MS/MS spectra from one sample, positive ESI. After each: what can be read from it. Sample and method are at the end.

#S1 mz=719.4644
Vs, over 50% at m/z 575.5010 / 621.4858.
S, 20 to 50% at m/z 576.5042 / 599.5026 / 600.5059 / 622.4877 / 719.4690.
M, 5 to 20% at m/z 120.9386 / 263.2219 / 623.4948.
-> Mass differences fit H3PO4 to 621.4858. Tentative composition C39H69NaO8P+. This scan alone may not settle the call. tR 441 s.

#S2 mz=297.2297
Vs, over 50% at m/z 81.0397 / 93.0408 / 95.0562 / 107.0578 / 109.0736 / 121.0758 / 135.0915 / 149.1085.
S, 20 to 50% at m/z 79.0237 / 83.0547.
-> Fragments with one fitting formula: 135.0915 C8H11N2+, 121.0758 C7H9N2+. No formula scored well. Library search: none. tR 321 s.

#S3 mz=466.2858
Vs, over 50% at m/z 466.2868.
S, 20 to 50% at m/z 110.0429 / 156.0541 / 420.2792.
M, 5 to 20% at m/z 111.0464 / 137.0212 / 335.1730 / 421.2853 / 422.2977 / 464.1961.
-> Mass differences fit CH2O2 to 420.2792. No formula scored well. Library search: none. tR 208 s.

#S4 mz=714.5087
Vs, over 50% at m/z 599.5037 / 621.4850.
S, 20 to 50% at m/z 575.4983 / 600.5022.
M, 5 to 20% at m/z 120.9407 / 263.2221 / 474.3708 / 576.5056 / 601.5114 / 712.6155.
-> Likely the lipid PE 34:3 (C39H72NO8P, [M+H]+). This scan alone may not settle the call. Confidence 0.82. tR 407 s.

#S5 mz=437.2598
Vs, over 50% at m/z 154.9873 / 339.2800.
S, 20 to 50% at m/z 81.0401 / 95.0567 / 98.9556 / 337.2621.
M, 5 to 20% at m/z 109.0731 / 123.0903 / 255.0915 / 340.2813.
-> No formula scored well. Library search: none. tR 323 s.

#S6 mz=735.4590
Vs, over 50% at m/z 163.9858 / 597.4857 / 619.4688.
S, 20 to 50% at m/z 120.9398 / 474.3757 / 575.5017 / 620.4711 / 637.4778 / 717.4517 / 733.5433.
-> Mass differences fit H3PO4 to 637.4778. Tentative composition C39H69NaO9P+. This scan alone may not settle the call. tR 418 s.

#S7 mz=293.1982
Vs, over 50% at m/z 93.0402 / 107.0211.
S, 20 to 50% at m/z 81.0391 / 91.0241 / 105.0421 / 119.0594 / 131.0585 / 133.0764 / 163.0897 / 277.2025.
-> Fragments with one fitting formula: 133.0764 C8H9N2+. No formula scored well. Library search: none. tR 262 s.

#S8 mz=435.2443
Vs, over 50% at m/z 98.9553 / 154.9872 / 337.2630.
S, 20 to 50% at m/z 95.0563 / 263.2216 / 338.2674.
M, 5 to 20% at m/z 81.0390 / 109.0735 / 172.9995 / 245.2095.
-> No formula scored well. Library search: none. tR 303 s.

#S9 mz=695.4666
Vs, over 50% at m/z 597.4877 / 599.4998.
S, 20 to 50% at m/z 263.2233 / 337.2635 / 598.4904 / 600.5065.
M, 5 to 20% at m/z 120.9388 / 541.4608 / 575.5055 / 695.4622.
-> Mass differences fit H3PO4 to 597.4877. Likely the lipid PA 34:2 (C37H69O8P, [M+Na]+). This scan alone may not settle the call. Confidence 0.77. tR 419 s.

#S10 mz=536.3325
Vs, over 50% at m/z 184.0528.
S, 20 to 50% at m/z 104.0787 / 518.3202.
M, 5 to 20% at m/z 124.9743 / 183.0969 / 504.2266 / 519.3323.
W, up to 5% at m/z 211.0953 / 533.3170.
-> Mass differences fit H2O to 518.3202. Ranked ion formulas (unconfirmed): C28H46N3O7+ (62% of fragment height). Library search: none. tR 251 s.

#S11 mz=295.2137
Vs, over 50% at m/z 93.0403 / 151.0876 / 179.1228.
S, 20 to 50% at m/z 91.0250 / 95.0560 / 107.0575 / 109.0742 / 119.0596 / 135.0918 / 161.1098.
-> Fragments with one fitting formula: 135.0918 C8H11N2+, 119.0596 C7H7N2+. No formula scored well. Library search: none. tR 308 s.

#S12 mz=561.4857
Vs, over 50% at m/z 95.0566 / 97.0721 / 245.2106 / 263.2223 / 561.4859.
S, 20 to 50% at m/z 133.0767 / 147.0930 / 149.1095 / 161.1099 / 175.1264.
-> No formula scored well. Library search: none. tR 361 s.

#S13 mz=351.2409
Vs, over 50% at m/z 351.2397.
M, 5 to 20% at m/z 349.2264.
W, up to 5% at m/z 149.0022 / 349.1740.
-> Tentative composition C21H32N2NaO+. tR 316 s.

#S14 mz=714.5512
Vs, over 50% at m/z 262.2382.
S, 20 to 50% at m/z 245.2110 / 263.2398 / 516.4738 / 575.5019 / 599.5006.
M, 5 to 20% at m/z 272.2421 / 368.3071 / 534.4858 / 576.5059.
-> Mass differences fit C6H12O6 to 534.4858. A weak lead: HexCer 34:2;O3, C40H75NO9, [M+H]+. Confidence 0.52. tR 413 s.

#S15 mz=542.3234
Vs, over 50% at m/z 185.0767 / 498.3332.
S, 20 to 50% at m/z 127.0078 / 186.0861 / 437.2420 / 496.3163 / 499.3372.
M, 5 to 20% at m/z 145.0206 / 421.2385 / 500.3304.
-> Mass differences fit CO2 to 498.3332, CH2O2 to 496.3163. No formula scored well. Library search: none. tR 201 s.

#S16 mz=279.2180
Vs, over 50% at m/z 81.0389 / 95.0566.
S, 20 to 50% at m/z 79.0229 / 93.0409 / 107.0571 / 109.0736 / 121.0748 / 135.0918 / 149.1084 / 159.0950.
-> Fragments with one fitting formula: 135.0918 C8H11N2+. No formula scored well. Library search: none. tR 297 s.

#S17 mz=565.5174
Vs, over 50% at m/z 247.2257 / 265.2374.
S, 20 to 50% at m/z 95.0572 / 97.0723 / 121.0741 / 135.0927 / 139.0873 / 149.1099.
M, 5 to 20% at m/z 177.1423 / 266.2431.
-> Fragments with one fitting formula: 139.0873 C7H11N2O+. No formula scored well. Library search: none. tR 378 s.

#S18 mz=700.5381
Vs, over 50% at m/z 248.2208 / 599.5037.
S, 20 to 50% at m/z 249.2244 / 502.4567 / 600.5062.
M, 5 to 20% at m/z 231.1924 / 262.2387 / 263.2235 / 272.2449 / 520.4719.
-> Mass differences fit C6H12O6 to 520.4719. A weak lead: HexCer 33:2;O3, C39H73NO9, [M+H]+. Confidence 0.62. tR 402 s.

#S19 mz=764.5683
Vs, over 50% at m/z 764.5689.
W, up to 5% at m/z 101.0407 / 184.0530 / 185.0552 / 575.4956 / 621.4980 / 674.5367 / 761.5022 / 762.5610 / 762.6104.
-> Tentative composition C42H79NNaO9+. Another ion of the same compound would help confirm this. tR 440 s.

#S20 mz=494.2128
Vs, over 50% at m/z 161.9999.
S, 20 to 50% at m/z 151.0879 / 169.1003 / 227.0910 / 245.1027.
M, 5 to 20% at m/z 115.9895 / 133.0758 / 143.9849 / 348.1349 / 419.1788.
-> Mass differences fit C2H5NO2 to 419.1788. Fragments with one fitting formula: 169.1003 C13H13+, 133.0758 C8H9N2+. No formula scored well. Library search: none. tR 165 s.

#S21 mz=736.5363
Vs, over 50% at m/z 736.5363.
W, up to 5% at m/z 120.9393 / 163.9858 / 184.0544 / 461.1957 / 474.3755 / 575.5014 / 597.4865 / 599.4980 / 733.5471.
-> Tentative composition C40H75NNaO9+. Another ion of the same compound would help confirm this. tR 414 s.

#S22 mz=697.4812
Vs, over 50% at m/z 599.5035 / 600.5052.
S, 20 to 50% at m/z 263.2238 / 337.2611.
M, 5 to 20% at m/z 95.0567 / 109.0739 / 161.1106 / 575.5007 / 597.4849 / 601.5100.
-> Mass differences fit H3PO4 to 599.5035. Ion C39H70O8P+, likely [M+H]+ of C39H69O8P; structure open. tR 393 s.

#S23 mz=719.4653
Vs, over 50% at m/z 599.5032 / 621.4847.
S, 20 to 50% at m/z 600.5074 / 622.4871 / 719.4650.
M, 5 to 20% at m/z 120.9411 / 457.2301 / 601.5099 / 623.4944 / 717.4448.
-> Mass differences fit H3PO4 to 621.4847. A weak lead: PA 36:4, C39H69O8P, [M+Na]+. Confidence 0.50. tR 385 s.

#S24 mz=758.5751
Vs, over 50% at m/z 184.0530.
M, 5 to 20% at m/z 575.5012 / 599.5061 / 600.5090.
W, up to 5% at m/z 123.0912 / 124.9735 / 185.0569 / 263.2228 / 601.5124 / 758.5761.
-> Tentative composition C42H81NO8P+. This scan alone may not settle the call. Confidence 0.54. tR 392 s.

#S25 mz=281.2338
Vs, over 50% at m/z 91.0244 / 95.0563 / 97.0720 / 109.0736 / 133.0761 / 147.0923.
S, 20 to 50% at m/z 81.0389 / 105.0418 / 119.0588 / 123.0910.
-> Fragments with one fitting formula: 123.0910 C7H11N2+. No formula scored well. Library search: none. tR 360 s.

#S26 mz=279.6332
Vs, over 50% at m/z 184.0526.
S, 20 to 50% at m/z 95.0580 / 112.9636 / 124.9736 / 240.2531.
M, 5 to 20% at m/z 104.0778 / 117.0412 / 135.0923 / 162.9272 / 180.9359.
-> No formula scored well. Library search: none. tR 292 s.

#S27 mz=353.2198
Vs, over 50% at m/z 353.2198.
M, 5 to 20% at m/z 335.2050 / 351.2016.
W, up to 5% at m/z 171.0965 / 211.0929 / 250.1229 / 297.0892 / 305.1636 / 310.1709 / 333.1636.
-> Tentative composition C20H30N2NaO2+. This scan alone may not settle the call. tR 243 s.

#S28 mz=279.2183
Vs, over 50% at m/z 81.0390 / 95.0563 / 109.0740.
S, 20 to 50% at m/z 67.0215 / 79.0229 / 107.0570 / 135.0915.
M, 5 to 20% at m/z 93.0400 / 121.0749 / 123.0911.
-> Fragments with one fitting formula: 135.0915 C8H11N2+, 123.0911 C7H11N2+. No formula scored well. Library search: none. tR 345 s.

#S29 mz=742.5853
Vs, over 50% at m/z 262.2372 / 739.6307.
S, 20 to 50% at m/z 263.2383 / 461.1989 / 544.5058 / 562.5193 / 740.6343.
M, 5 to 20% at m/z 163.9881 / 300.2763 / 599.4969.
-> Mass differences fit C6H12O6 to 562.5193. Tentative composition C42H80NO9+. tR 440 s.

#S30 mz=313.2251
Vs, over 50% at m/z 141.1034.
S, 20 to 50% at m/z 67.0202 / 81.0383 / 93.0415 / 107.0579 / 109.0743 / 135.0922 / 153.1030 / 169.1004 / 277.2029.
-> Mass differences fit 2 H2O to 277.2029. Fragments with one fitting formula: 169.1004 C13H13+, 153.1030 C8H13N2O+. No formula scored well. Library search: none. tR 244 s.

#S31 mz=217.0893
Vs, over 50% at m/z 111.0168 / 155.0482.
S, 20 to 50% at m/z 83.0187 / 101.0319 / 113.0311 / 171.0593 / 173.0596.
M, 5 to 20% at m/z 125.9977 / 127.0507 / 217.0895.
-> No formula scored well. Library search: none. tR 169 s.

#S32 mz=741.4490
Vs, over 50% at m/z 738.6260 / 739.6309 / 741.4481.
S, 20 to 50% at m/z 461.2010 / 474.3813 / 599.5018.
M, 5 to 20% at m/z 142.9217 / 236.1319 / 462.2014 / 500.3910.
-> No formula scored well. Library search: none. tR 398 s.

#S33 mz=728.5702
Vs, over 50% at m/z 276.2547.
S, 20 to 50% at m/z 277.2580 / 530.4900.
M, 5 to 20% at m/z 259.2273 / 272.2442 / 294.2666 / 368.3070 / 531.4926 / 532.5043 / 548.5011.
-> Likely the lipid HexCer 35:2;O3 (C41H77NO9, [M+H]+). This scan alone may not settle the call. Confidence 0.70. tR 427 s.

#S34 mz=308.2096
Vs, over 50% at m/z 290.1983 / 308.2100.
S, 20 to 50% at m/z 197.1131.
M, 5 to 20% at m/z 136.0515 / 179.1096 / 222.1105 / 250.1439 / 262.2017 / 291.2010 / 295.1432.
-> Mass differences fit H2O to 290.1983. No formula scored well. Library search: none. tR 212 s.

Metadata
Species: Lactarius rubrilacteus
Instrument: impact HD
Sample: material: mushroom fruiting body tissue; setting: wild collected, mushroom festival, rural; extract: methanol
Title: Mount Pisgah Mushrooms 2019 Samples
Keywords: Mushrooms, Mount Pisgah
MassIVE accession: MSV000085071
